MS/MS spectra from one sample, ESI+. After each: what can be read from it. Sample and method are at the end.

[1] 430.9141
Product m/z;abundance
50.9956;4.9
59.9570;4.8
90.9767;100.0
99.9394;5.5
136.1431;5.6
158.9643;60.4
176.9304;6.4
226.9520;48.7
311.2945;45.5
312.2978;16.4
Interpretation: Reads as salt cluster ion (C6H6O12Na7+). (p = 0.84). It comes off at 7.7 min.

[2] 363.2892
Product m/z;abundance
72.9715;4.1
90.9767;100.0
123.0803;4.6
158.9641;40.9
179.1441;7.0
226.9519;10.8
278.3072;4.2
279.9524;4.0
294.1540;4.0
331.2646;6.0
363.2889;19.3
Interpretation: The ion is C23H39O3+. A better scan would help confirm this. Some main peaks are unassigned, so the spectrum may be mixed. It comes off at 8.1 min.

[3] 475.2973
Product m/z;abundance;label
57.0703;16.5;C4H9+
165.8882;5.1;
251.0470;65.2;C12H12O4P+
257.8113;5.9;
270.2086;5.5;
277.8108;5.5;
307.1097;58.1;C16H20O4P+
363.1718;100.0;C20H28O4P+
367.4088;5.1;
419.2368;16.9;
Interpretation: Tentatively bis(2,4-ditert-butylphenyl) hydrogen phosphate, CC(C)(C)c1ccc(OP(=O)(O)Oc2ccc(C(C)(C)C)cc2C(C)(C)C)c(C(C)(C)C)c1 (C28H43O4P, [M+H]+). Likely class: Organic phosphoric acids and derivatives. (p = 0.58). It comes off at 7.6 min.
Chance of each structure for C28H43O4P [M+H]+: bis(2,4-ditert-butylphenyl) hydrogen phosphate, CC(C)(C)c1ccc(OP(=O)(O)Oc2ccc(C(C)(C)C)cc2C(C)(C)C)c(C(C)(C)C)c1 (0.58); something else (0.42)

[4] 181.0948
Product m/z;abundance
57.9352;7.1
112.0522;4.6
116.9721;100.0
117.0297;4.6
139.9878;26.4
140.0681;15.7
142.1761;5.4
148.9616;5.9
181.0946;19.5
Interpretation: Best ion formula, uncertain: C7H14N2NaO2+. Some main peaks are unassigned, so the spectrum may be mixed. It comes off at 7.6 min.

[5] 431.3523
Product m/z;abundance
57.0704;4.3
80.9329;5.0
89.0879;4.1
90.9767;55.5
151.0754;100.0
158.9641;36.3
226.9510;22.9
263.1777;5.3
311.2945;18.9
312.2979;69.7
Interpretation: Best ion formula, uncertain: C28H47O3+. Some main peaks are unassigned, so the spectrum may be mixed. It comes off at 7.6 min.

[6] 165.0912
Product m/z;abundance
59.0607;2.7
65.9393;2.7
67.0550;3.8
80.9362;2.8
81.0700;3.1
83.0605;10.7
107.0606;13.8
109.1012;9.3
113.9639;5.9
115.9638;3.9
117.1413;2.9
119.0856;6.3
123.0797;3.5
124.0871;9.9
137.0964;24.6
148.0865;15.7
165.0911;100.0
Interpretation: Ion C10H13O2+, likely [M+H]+ of C10H12O2; structure open. It comes off at 7.9 min.

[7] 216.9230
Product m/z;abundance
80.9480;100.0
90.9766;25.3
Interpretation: Reads as salt cluster ion (C2H2O4ClNa4+). (p = 0.97). It comes off at 8.2 min.

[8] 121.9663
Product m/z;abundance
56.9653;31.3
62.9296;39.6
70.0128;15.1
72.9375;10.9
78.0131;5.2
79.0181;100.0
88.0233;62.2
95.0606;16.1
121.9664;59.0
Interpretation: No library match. No confident formula. It comes off at 8.0 min.

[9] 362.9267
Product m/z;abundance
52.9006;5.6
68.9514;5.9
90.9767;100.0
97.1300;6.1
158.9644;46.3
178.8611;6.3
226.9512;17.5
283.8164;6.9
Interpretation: Reads as inorganic or metal-containing ion. (p = 0.80). It comes off at 7.7 min.

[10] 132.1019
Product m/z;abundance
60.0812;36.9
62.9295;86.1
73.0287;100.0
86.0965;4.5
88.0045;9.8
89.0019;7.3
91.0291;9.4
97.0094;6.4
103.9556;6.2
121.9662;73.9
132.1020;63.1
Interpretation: Ion C6H14NO2+, likely [M]+ of C6H14NO2; structure open. It comes off at 8.5 min.

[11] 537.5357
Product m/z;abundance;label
56.9046;4.8;
63.0546;4.1;
76.0729;4.8;
77.9171;4.8;
281.2956;22.9;C18H37N2+
282.2799;100.0;C18H36NO+
299.3055;16.9;C18H39N2O+
437.3426;6.2;
482.1267;5.9;
Interpretation: Likely N-[2-(hexadecanoylamino)ethyl]hexadecanamide, CCCCCCCCCCCCCCCC(=O)NCCNC(=O)CCCCCCCCCCCCCCC or a close isomer (C34H68N2O2, [M+H]+). Likely class: Fatty Acyls. (p = 0.71). It comes off at 8.6 min.
Chance of each structure for C34H68N2O2 [M+H]+: N-[2-(hexadecanoylamino)ethyl]hexadecanamide, CCCCCCCCCCCCCCCC(=O)NCCNC(=O)CCCCCCCCCCCCCCC (0.71); 2-hexyl-N-[2-(2-hexyldecanoylamino)ethyl]decanamide, CCCCCCCCC(CCCCCC)C(=O)NCCNC(=O)C(CCCCCC)CCCCCCCC (0.04); something else (0.25)

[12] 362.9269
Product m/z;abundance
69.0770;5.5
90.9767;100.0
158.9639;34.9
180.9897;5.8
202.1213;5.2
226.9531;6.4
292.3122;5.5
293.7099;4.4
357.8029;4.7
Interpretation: Reads as salt cluster ion (C5H5O10Na6+). (p = 0.94). It comes off at 8.1 min.

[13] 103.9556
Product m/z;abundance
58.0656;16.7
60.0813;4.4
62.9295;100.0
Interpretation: Reads as inorganic or metal-containing ion. A better scan would help confirm this. (p = 0.78). It comes off at 8.3 min.

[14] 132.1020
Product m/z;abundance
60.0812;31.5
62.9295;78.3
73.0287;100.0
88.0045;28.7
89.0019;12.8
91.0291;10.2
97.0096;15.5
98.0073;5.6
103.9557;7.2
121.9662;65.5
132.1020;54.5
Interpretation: Ion C6H14NO2+, likely [M]+ of C6H14NO2; structure open. Some main peaks are unassigned, so the spectrum may be mixed. It comes off at 8.1 min.

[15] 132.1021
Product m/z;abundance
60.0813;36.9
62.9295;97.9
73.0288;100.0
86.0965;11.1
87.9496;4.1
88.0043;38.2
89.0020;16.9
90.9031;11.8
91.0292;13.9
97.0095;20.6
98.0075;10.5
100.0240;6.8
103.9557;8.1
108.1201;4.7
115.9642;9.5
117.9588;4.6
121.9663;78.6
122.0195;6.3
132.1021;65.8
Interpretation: Ion C6H14NO2+, likely [M]+ of C6H14NO2; structure open. Some main peaks are unassigned, so the spectrum may be mixed. It comes off at 7.7 min.

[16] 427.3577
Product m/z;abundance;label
57.0704;8.2;C4H9+
69.0701;23.8;C5H9+
81.0699;5.2;C6H9+
83.0857;6.3;C6H11+
95.0855;5.6;C7H11+
105.9530;6.2;
149.0961;6.4;C10H13O+
165.0913;100.0;C10H13O2+
177.0909;7.6;C11H13O2+
186.1989;4.6;
191.1066;7.7;C12H15O2+
203.1062;8.6;C13H15O2+
205.1216;13.4;C13H17O2+
369.4188;5.9;
427.3598;6.5;C29H47O2+ (precursor)
Interpretation: Ion C29H47O2+, likely [M+H]+ of C29H46O2; structure open. Likely class: Prenol lipids. (p = 0.84). It comes off at 8.1 min.
Chance of each structure for C29H46O2 [M+H]+: CC(C)=CCCC(C)=CCCC(C)CCCC1(C)CCc2c(C)c(O)c(C)c(C)c2O1 (0.49); something else (0.51)

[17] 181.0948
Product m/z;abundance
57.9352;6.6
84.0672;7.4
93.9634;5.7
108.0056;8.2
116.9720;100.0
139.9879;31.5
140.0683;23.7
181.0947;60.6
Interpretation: Best ion formula, uncertain: C7H14N2NaO2+. Some main peaks are unassigned, so the spectrum may be mixed. It comes off at 8.4 min.

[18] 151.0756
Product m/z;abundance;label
53.9672;6.1;
95.0857;35.9;C7H11+ loss of C2O2
109.1008;8.0;
123.0804;21.0;C8H11O+ loss of CO
151.0752;100.0;C9H11O2+ (precursor)
Interpretation: Ion C9H11O2+, likely [M+H]+ of C9H10O2; structure open. (p = 0.89). It comes off at 8.5 min.
Chance of each structure for C9H10O2 [M+H]+: 7,7-dimethylbicyclo[4.1.0]hept-3-ene-2,5-dione, CC1(C)C2C(=O)C=CC(=O)C21 (0.24); 4,11-dioxatricyclo[6.2.1.02,7]undeca-6,9-diene, C1=CC2OC1C1=CCOCC12 (0.12); 2-Ethyl-4-(2-furanyl)-2-propenal, CCC(C=O)=Cc1ccco1 (0.12); 3-(3-methyl-2-oxocyclopent-3-en-1-yl)prop-2-enal, CC1=CCC(C=CC=O)C1=O (0.10); something else (0.42)

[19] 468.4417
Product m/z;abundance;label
57.0706;4.7;C4H9+
62.0605;23.5;C2H8NO+
84.0808;5.1;C5H10N+
102.0914;25.9;C5H12NO+
103.0962;4.1;
153.8104;4.4;
153.8223;5.1;
194.8806;5.2;
311.2943;60.6;C20H39O2+
328.3223;11.6;
368.3525;78.7;C23H46NO2+
404.1381;5.3;
447.2310;4.8;
468.4408;100.0;C29H58NO3+ (precursor)
Interpretation: Likely CCCCCCCCCCCCCCCCCC(=O)OCCN1C(C)(C)CC(O)CC1(C)C or a close isomer (C29H57NO3, [M+H]+). Likely class: Fatty Acyls. (p = 0.71). It comes off at 8.1 min.
Chance of each structure for C29H57NO3 [M+H]+: CCCCCCCCCCCCCCCCCC(=O)OCCN1C(C)(C)CC(O)CC1(C)C (0.71); something else (0.29)

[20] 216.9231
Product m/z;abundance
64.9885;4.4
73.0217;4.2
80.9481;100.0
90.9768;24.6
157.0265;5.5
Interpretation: Reads as salt cluster ion (C2H2O4ClNa4+). (p = 0.97). It comes off at 7.8 min.

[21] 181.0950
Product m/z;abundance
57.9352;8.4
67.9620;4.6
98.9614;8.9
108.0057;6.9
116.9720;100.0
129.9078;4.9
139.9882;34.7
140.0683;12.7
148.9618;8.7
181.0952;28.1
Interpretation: Best ion formula, uncertain: C7H14N2NaO2+. Some main peaks are unassigned, so the spectrum may be mixed. It comes off at 8.0 min.

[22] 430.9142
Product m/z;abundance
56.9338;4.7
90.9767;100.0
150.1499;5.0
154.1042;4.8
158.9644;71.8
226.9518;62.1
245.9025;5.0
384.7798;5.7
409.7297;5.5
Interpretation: Reads as salt cluster ion (C6H6O12Na7+). (p = 0.84). It comes off at 8.1 min.

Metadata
Source given for the study: environmental samples
Mass spectrometer: Q Exactive
Preparation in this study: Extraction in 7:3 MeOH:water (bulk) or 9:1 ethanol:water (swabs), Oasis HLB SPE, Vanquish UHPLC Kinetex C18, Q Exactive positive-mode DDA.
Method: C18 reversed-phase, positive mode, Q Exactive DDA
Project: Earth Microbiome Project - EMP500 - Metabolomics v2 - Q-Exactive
